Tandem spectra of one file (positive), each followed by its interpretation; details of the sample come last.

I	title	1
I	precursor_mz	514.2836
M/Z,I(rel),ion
227.1423,21,C16H19O+
253.1592,17,C18H21O+
317.2269,34,C24H29+
335.2363,100,C24H31O+
336.2409,32,
353.2468,44,C24H33O2+
354.2502,19,
460.2529,41,C26H38NO4S+ (3 H2O lost)
478.2628,39,C26H40NO5S+ (2 H2O lost)
496.2695,16,
$$$$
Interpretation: Tentatively 7-oxo-taurodeoxycholate, CC(CCC(=O)NCCS(=O)(=O)O)C1CCC2C3C(=O)CC4CC(O)CCC4(C)C3CC(O)C12C (C26H43NO7S, [M+H]+). Class: Steroids and steroid derivatives. Retention 4.6 min.
Chance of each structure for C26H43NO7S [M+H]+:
7-oxo-taurodeoxycholate, CC(CCC(=O)NCCS(=O)(=O)O)C1CCC2C3C(=O)CC4CC(O)CCC4(C)C3CC(O)C12C: 0.70
other: 0.30

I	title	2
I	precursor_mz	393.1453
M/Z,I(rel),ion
173.0805,11,C8H13O4+
204.0982,7,
305.1331,11,
319.1077,14,C19H15N2O3+ (C3H6O2 lost)
333.1241,100,C20H17N2O3+ (C2H4O2 lost)
334.1284,65,
335.1317,17,
353.1640,10,
375.1323,14,C22H19N2O4+ (H2O lost)
393.1485,10,
$$$$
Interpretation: C22H21N2O5+; most likely C22H20N2O5 as [M+H]+. No structure assigned. Retention 4.9 min.

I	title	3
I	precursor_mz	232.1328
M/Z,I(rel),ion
135.1035,6,
158.0956,5,C11H12N+ (C3H6O2 lost)
161.0830,10,C10H11NO+•
162.0902,6,C10H12NO+ (C4H6O lost)
175.0986,16,C11H13NO+•
176.1065,13,C11H14NO+ (C3H4O lost)
189.0778,35,C11H11NO2+•
204.1015,100,C12H14NO2+ (C2H4 lost)
205.1046,11,
232.1329,17,C14H18NO2+ precursor
$$$$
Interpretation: C14H18NO2+; most likely C14H17NO2 as [M+H]+. No structure assigned. Retention 5.2 min.
Chance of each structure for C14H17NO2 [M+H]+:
6-ethoxy-2,2,4-trimethylquinolin-8-one, CCOC1=CC(=O)C2=NC(C)(C)C=C(C)C2=C1: 0.17
other: 0.83

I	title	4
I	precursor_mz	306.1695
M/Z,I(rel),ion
172.0752,6,C11H10NO+
173.0834,8,
186.0904,9,C12H12NO+
187.0994,5,
188.1064,6,C12H14NO+
201.1153,100,C13H15NO+•
202.1178,15,
216.1375,22,C14H18NO+ (C3H6O3 lost)
217.1396,2,
293.1527,3,
$$$$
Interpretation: C17H24NO4+; most likely C17H23NO4 as [M+H]+. No structure assigned. Class: Benzodioxoles. This scan alone may not settle the call. Retention 5.3 min.

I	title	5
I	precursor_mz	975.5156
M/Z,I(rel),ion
141.0168,17,
145.0481,17,
159.0259,17,
163.0610,26,
421.3445,29,C30H45O+
439.3560,84,C30H47O2+
440.3600,33,
457.3679,100,C30H49O3+
458.3713,34,
615.3864,13,C36H55O8+
$$$$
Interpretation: C48H79O20+; most likely C48H78O20 as [M+H]+. No structure assigned. This scan alone may not settle the call. Retention 5.4 min.

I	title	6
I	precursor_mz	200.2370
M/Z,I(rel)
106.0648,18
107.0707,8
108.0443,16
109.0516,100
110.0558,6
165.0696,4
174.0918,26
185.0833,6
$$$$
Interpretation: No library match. No confident formula. Retention 5.6 min.

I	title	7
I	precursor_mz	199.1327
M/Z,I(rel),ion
83.0489,6,C5H7O+
95.0504,7,
107.0844,17,C8H11+ (C3H8O3 lost)
111.0439,100,C6H7O2+ (C5H12O lost)
112.0470,12,
125.0619,11,
125.0981,12,
135.0800,8,C9H11O+ (C2H8O2 lost)
153.0900,35,C9H13O2+ (C2H6O lost)
174.0923,19,
$$$$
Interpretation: Tentative composition C11H19O3+. This spectrum alone may not be enough to confirm it. Retention 5.8 min.

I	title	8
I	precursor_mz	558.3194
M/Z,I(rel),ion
86.0961,4,C5H12N+
104.1074,28,C5H14NO+
184.0726,100,C5H15NO4P+
185.0761,5,
258.1124,5,C15H16NO3+
497.2239,5,
499.2413,25,
540.3143,16,
542.3215,5,
558.3220,7,C28H49NO8P+ precursor
$$$$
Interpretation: C28H49NO8P+; most likely C28H48NO8P as [M+H]+. No structure assigned. Class: Glycerophospholipids. Retention 5.8 min.

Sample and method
Source given for the study: food metagenome
Acquired on: maXis
Method: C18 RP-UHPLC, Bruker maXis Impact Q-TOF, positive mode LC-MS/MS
Material: food and beverage
Extract: ethanol
Project: Global Foodomics dataset 3500
